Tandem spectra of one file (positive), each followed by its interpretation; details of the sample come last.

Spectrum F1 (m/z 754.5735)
big peaks (>50%): m/z 184.0729 [C5H15NO4P+]
mid-size peaks (10-50%): m/z 754.5720 [C43H81NO7P+ (precursor)], 146.9814
small peaks (<10%): m/z 168.0782 [C5H15NO3P+], 86.0963 [C5H12N+], 85.1007 [C6H13+], 185.0755, 695.4984 [C40H72O7P+], 752.6009, 125.0001 [C2H6O4P+]
Tentative composition C43H81NO7P+. Confidence 0.66. RT = 18.1 min

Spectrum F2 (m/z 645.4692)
big peaks (>50%): m/z 503.4453
mid-size peaks (10-50%): m/z 504.4488, 129.0545 [C6H9O3+], 645.4667 [C37H66NaO7+ (precursor)], 95.0857 [C7H11+]
small peaks (<10%): m/z 81.0699 [C6H9+], 109.1010 [C8H13+], 121.1011 [C9H13+], 83.0857 [C6H11+], 505.4521
Tentative composition C37H66NaO7+. Confidence 0.52. RT = 17.5 min

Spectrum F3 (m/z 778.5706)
big peaks (>50%): m/z 184.0733
mid-size peaks (10-50%): m/z 168.0783, 602.5364, 282.2787 [C18H36NO+]
small peaks (<10%): m/z 778.5670 [C43H82NNaO7P+ (precursor)], 185.0767, 603.5384, 584.5268, 264.2685 [C18H34N+], 300.2902
Tentative composition C43H82NNaO7P+. Another ion of the same compound would help confirm this. Confidence 0.73. RT = 16.7 min

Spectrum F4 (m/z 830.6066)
big peaks (>50%): m/z 184.0728
mid-size peaks (10-50%): m/z 830.6030 [C47H86NNaO7P+ (precursor)], 146.9813 [C2H5NaO4P+]
small peaks (<10%): m/z 86.0967 [C5H12N+], 185.0748, 828.6399, 827.6311, 670.6353, 771.5261, 647.5397
Tentative composition C47H86NNaO7P+. Another ion of the same compound would help confirm this. Confidence 0.73. RT = 17.7 min

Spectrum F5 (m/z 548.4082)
big peaks (>50%): m/z 548.4075 [C29H59NO6P+ (precursor)]
mid-size peaks (10-50%): m/z 376.3936 [C26H50N+], 377.3964, 394.4035 [C26H52NO+]
small peaks (<10%): m/z 155.0101 [C3H8O5P+], 507.3797 [C27H56O6P+], 370.3000, 98.9846 [H4O4P+], 532.4124, 370.8004
Probably LPE O-24:2, C29H58NO6P, as [M+H]+. Confidence 0.79. RT = 15.6 min

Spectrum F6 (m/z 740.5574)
big peaks (>50%): m/z 184.0732 [C5H15NO4P+]
mid-size peaks (10-50%): m/z 740.5576 [C42H79NO7P+ (precursor)]
small peaks (<10%): m/z 146.9819, 86.0967 [C5H12N+], 185.0770, 124.9996
Probably PC O-34:4, C42H78NO7P, as [M+H]+. Confidence 0.88. RT = 16.6 min

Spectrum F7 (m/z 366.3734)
big peaks (>50%): m/z 366.3721 [C24H48NO+ (precursor)]
mid-size peaks (10-50%): m/z 349.3464 [C24H45O+]
small peaks (<10%): m/z 97.1012 [C7H13+], 83.0859 [C6H11+], 95.0855 [C7H11+], 331.3355 [C24H43+], 100.0755 [C5H10NO+], 350.3507, 135.1158, 81.0700 [C6H9+]
Likely formula C24H47NO ([M+H]+, ion C24H48NO+). Confidence 0.92. RT = 18.0 min

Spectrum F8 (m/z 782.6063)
big peaks (>50%): m/z 184.0728 [C5H15NO4P+]
mid-size peaks (10-50%): m/z 782.6037 [C45H85NO7P+ (precursor)], 168.0780 [C5H15NO3P+], 146.9815, 780.5872
small peaks (<10%): m/z 185.0761, 86.0969 [C5H12N+], 124.9995, 104.1068
Tentative composition C45H85NO7P+. Confidence 0.85. RT = 18.1 min

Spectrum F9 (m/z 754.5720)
big peaks (>50%): m/z 184.0729 [C5H15NO4P+]
mid-size peaks (10-50%): m/z 754.5711 [C43H81NO7P+ (precursor)], 168.0782 [C5H15NO3P+], 146.9815
small peaks (<10%): m/z 752.6003, 751.6027, 185.0764, 86.0967 [C5H12N+], 750.5992, 695.4971
Tentative composition C43H81NO7P+. Confidence 0.66. RT = 17.5 min

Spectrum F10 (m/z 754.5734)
big peaks (>50%): m/z 184.0730 [C5H15NO4P+]
mid-size peaks (10-50%): m/z 754.5718 [C43H81NO7P+ (precursor)], 146.9816, 168.0780 [C5H15NO3P+]
small peaks (<10%): m/z 86.0967 [C5H12N+], 185.0764, 751.6036, 124.9996 [C2H6O4P+], 750.5983, 752.6004
Tentative composition C43H81NO7P+. Confidence 0.66. RT = 17.6 min

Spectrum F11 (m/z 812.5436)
big peaks (>50%): m/z 184.0727 [C5H15NO4P+]
mid-size peaks (10-50%): m/z 629.4749, 812.5400 [C44H79NO10P+ (precursor)], 630.4794
small peaks (<10%): m/z 551.5380 [C36H71O3+], 185.0764, 86.0963 [C5H12N+], 809.6225, 810.6310, 808.6251
Likely formula C44H78NO10P ([M+H]+, ion C44H79NO10P+). A better scan would help confirm this. Confidence 0.72. RT = 15.7 min

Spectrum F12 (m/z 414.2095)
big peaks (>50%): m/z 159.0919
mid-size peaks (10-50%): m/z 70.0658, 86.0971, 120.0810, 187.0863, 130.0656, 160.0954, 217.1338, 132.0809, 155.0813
Small ions: 159.0919 C10H11N2+, 132.0809 C9H10N+, 130.0656 C9H8N+, 120.0810 C8H10N+, 86.0971 C5H12N+, 70.0658 C4H8N+. No formula scored well. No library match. RT = 7.6 min

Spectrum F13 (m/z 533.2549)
big peaks (>50%): m/z 533.2537 [C33H33N4O3+ (precursor)]
mid-size peaks (10-50%): m/z 515.2443 [C33H31N4O2+], 507.2750, 516.2466, 531.2388, 447.2172 [C29H27N4O+], 435.2534 [C29H31N4+]
small peaks (<10%): m/z 500.2195 [C32H28N4O2+•], 508.2773, 506.2303 [C31H30N4O3+•]
Tentative composition C33H33N4O3+. A better scan would help confirm this. Confidence 0.62. RT = 15.3 min

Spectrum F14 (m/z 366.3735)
big peaks (>50%): m/z 366.3723 [C24H48NO+ (precursor)]
mid-size peaks (10-50%): m/z 349.3459 [C24H45O+]
small peaks (<10%): m/z 97.1013 [C7H13+], 83.0853 [C6H11+], 350.3478, 331.3347 [C24H43+], 95.0854 [C7H11+], 121.1009 [C9H13+], 109.1008 [C8H13+], 81.0698 [C6H9+]
Likely formula C24H47NO ([M+H]+, ion C24H48NO+). Confidence 0.90. RT = 17.9 min

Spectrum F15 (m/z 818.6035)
big peaks (>50%): m/z 184.0727 [C5H15NO4P+]
mid-size peaks (10-50%): m/z 818.6018 [C48H85NO7P+ (precursor)], 146.9812
small peaks (<10%): m/z 86.0967 [C5H12N+], 185.0760, 816.6437, 104.1069, 124.9996, 85.1015, 635.5356
Likely formula C48H84NO7P ([M+H]+, ion C48H85NO7P+). Confidence 0.87. RT = 18.0 min

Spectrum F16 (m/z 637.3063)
big peaks (>50%): m/z 637.3054 [C33H51O8P2+ (precursor)], 337.0237 [C11H15O8P2+]
mid-size peaks (10-50%): m/z 393.0862 [C15H23O8P2+], 581.2433 [C29H43O8P2+], 525.1817 [C25H35O8P2+], 147.1165 [C11H15+]
small peaks (<10%): m/z 239.0464 [C11H12O4P+], 582.2470, 469.1184 [C21H27O8P2+], 338.0272
Tentative composition C33H51O8P2+. Confidence 0.58. RT = 15.0 min.
Ranked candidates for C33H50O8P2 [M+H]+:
- CC(C)(C)c1ccc(OP2(=O)OCC3(CO2)COP(=O)(Oc2ccc(C(C)(C)C)cc2C(C)(C)C)OC3)c(C(C)(C)C)c1 0.47
- not listed 0.53

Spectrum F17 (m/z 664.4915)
big peaks (>50%): m/z 184.0730 [C5H15NO4P+]
mid-size peaks (10-50%): m/z 664.4917 [C35H71NO8P+ (precursor)]
small peaks (<10%): m/z 185.0763, 115.0855
A weak lead: PC 27:0, C35H70NO8P, [M+H]+. Confidence 0.68. RT = 14.3 min

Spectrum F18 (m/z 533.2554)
big peaks (>50%): m/z 533.2548 [C33H33N4O3+ (precursor)], 515.2441 [C33H31N4O2+]
mid-size peaks (10-50%): m/z 516.2482, 500.2213 [C32H28N4O2+•]
small peaks (<10%): m/z 505.2607 [C32H33N4O2+], 501.2250, 531.2394, 517.2496, 487.2491 [C32H31N4O+], 471.2546 [C32H31N4+]
Tentative composition C33H33N4O3+. Confidence 0.60. RT = 15.1 min

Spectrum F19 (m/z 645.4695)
big peaks (>50%): m/z 503.4454
mid-size peaks (10-50%): m/z 504.4487, 129.0545 [C6H9O3+], 95.0858 [C7H11+], 645.4681 [C37H66NaO7+ (precursor)]
small peaks (<10%): m/z 81.0702 [C6H9+], 109.1012 [C8H13+], 505.4526, 121.1011 [C9H13+], 83.0856 [C6H11+]
Tentative composition C37H66NaO7+. Confidence 0.52. RT = 17.5 min

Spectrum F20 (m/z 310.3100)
big peaks (>50%): m/z 310.3095 [C20H40NO+ (precursor)]
mid-size peaks (10-50%): m/z 293.2834 [C20H37O+], 83.0855 [C6H11+], 275.2723 [C20H35+]
small peaks (<10%): m/z 97.1012 [C7H13+], 95.0856 [C7H11+], 100.0753 [C5H10NO+], 109.1012 [C8H13+], 121.1011 [C9H13+], 114.0912 [C6H12NO+]
Likely formula C20H39NO ([M+H]+, ion C20H40NO+). Confidence 0.81. RT = 15.5 min

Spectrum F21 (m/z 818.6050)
big peaks (>50%): m/z 184.0726 [C5H15NO4P+]
mid-size peaks (10-50%): m/z 818.6017 [C48H85NO7P+ (precursor)], 146.9814
small peaks (<10%): m/z 86.0966 [C5H12N+], 185.0763, 816.6418, 124.9996, 104.1069, 759.5283, 85.1014
Likely formula C48H84NO7P ([M+H]+, ion C48H85NO7P+). Confidence 0.87. RT = 18.0 min

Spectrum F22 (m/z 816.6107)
big peaks (>50%): m/z 184.0729 [C5H15NO4P+]
mid-size peaks (10-50%): m/z 146.9813
small peaks (<10%): m/z 86.0968 [C5H12N+], 816.6079 [C45H87NO9P+ (precursor)], 185.0764, 759.5295, 124.9992, 635.5374
Tentative composition C45H87NO9P+. RT = 17.3 min

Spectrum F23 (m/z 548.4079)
big peaks (>50%): m/z 548.4074 [C29H59NO6P+ (precursor)]
mid-size peaks (10-50%): m/z 376.3933 [C26H50N+], 377.3964
small peaks (<10%): m/z 394.4040 [C26H52NO+], 155.0101 [C3H8O5P+], 98.9840 [H4O4P+], 530.3961 [C29H57NO5P+], 395.4066, 95.0858 [C7H11+], 507.3795 [C27H56O6P+]
Probably LPE O-24:2, C29H58NO6P, as [M+H]+. Confidence 0.79. RT = 15.6 min

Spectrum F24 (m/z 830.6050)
big peaks (>50%): m/z 184.0729
mid-size peaks (10-50%): m/z 830.6021 [C47H86NNaO7P+ (precursor)], 146.9814 [C2H5NaO4P+]
small peaks (<10%): m/z 185.0762, 86.0965 [C5H12N+], 828.6354, 826.6324, 647.5355, 827.6307, 124.9992
Tentative composition C47H86NNaO7P+. Another ion of the same compound would help confirm this. Confidence 0.84. RT = 17.7 min

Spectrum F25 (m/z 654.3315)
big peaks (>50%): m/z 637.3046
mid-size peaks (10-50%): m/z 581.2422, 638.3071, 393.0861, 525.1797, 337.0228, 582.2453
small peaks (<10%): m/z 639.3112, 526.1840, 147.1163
Losses from the precursor: NH3 to 637.3046. Small ions: 147.1163 C11H15+. No formula scored well. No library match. RT = 15.0 min

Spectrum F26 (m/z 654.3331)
big peaks (>50%): m/z 637.3052 [C33H51O8P2+]
mid-size peaks (10-50%): m/z 581.2432 [C29H43O8P2+], 638.3084, 393.0859 [C15H23O8P2+], 525.1808 [C25H35O8P2+], 337.0233 [C11H15O8P2+], 582.2466
small peaks (<10%): m/z 526.1826, 147.1166 [C11H15+], 639.3124
Tentative composition C33H54NO8P2+. This spectrum alone may not be enough to confirm it. Confidence 0.65. RT = 15.0 min.
Ranked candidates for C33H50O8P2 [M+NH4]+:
- CC(C)(C)c1ccc(OP2(=O)OCC3(CO2)COP(=O)(Oc2ccc(C(C)(C)C)cc2C(C)(C)C)OC3)c(C(C)(C)C)c1 0.30
- not listed 0.70

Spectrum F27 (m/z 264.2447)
big peaks (>50%): m/z 264.2438 [C16H30N3+ (precursor)]
mid-size peaks (10-50%): m/z 81.0706 [C6H9+]
small peaks (<10%): m/z 95.0864 [C7H11+], 109.1018 [C8H13+], 93.0708 [C7H9+], 107.0861 [C8H11+], 149.1325 [C11H17+], 123.1170 [C9H15+], 79.0547 [C6H7+], 135.1169 [C10H15+]
Likely formula C16H29N3 ([M+H]+, ion C16H30N3+). Confidence 0.84. RT = 8.2 min

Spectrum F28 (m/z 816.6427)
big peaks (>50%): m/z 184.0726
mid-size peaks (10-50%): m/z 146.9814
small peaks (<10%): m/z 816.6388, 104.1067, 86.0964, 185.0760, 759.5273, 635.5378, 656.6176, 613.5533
Small ions: 104.1067 C5H14NO+, 86.0964 C5H12N+. No formula scored well. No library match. RT = 17.8 min

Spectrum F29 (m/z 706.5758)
big peaks (>50%): m/z 184.0735 [C5H15NO4P+]
mid-size peaks (10-50%): m/z 706.5764 [C39H81NO7P+ (precursor)], 115.0865
small peaks (<10%): m/z 563.5050 [C36H67O4+], 185.0775
Probably PC O-31:0, C39H80NO7P, as [M+H]+. Confidence 0.87. RT = 16.6 min

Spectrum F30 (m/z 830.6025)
big peaks (>50%): m/z 184.0727
mid-size peaks (10-50%): m/z 830.6038 [C47H86NNaO7P+ (precursor)], 146.9814 [C2H5NaO4P+]
small peaks (<10%): m/z 185.0766, 86.0965 [C5H12N+], 828.6427, 670.6337, 124.9996, 827.6328, 826.6274
Tentative composition C47H86NNaO7P+. Another ion of the same compound would help confirm this. Confidence 0.61. RT = 17.7 min

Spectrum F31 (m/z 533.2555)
big peaks (>50%): m/z 533.2546 [C33H33N4O3+ (precursor)], 515.2444 [C33H31N4O2+]
mid-size peaks (10-50%): m/z 516.2484
small peaks (<10%): m/z 500.2206 [C32H28N4O2+•], 505.2622 [C32H33N4O2+], 501.2260, 517.2507, 487.2492 [C32H31N4O+], 486.2032
Tentative composition C33H33N4O3+. Confidence 0.60. RT = 15.1 min

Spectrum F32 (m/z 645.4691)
big peaks (>50%): m/z 503.4448
mid-size peaks (10-50%): m/z 504.4489, 129.0542 [C6H9O3+], 645.4670 [C37H66NaO7+ (precursor)], 95.0857 [C7H11+]
small peaks (<10%): m/z 109.1008 [C8H13+], 81.0699 [C6H9+], 505.4523, 83.0850 [C6H11+], 472.4503
Tentative composition C37H66NaO7+. Confidence 0.52. RT = 17.0 min

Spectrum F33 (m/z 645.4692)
big peaks (>50%): m/z 503.4450
mid-size peaks (10-50%): m/z 504.4479, 129.0542 [C6H9O3+], 645.4686 [C37H66NaO7+ (precursor)], 95.0856 [C7H11+]
small peaks (<10%): m/z 109.1004 [C8H13+], 121.1015 [C9H13+], 83.0862 [C6H11+], 505.4536, 133.1006 [C10H13+]
Tentative composition C37H66NaO7+. Confidence 0.52. RT = 17.0 min

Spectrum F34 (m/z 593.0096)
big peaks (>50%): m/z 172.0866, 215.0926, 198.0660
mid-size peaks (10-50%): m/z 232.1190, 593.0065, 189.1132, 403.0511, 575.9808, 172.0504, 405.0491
Losses from the precursor: NH3 to 575.9808. Small ions: 172.0866 C10H10N3+. No formula scored well. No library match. RT = 7.4 min

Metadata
Organism or sample type: Axinella (sponge)
Preparation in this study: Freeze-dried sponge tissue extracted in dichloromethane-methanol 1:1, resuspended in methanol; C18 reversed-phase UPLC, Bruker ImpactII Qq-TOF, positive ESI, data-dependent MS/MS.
Extract: dichloromethane-methanol (1:1)
Method: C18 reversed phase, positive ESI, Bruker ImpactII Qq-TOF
Material: frozen sponge tissue
Setting: Solomon Islands
Title: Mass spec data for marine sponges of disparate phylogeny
